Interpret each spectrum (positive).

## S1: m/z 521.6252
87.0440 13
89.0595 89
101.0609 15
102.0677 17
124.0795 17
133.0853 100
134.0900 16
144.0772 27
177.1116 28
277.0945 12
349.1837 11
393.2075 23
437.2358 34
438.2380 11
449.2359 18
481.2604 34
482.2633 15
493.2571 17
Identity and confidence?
Small ions: 89.0595 C4H9O2+, 87.0440 C4H7O2+. No formula scored well. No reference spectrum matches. Retention time: 4.4 min.

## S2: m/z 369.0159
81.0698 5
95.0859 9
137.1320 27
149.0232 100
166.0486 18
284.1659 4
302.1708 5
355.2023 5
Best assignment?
Small ions: 137.1320 C10H17+, 95.0859 C7H11+, 81.0698 C6H9+. No formula scored well. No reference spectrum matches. Retention time: 4.6 min.

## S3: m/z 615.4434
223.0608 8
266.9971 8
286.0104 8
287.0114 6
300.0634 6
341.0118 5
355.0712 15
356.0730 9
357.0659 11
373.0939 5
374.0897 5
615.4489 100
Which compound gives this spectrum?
Reads as siloxane background ion. (p = 0.95). Retention time: 9.0 min.

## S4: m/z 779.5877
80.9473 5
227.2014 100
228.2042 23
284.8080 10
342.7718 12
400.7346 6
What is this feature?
Tentative composition C42H83O12+. Another ion of the same compound would help confirm this. Retention time: 9.8 min.

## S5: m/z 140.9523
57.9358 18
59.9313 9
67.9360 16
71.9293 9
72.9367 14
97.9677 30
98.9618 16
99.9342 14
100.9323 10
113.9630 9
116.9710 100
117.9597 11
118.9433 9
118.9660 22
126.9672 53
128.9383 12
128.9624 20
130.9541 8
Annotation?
Reads as inorganic or metal-containing ion. (p = 0.65). Retention time: 12.3 min.

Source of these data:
Source given for the study: Marine Sediment
MS platform: impact
Extract: 50% methanol
Method: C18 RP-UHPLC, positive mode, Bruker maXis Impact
Material: marine reef sediment
Dataset: SEED Sediment Samples Dec 2018
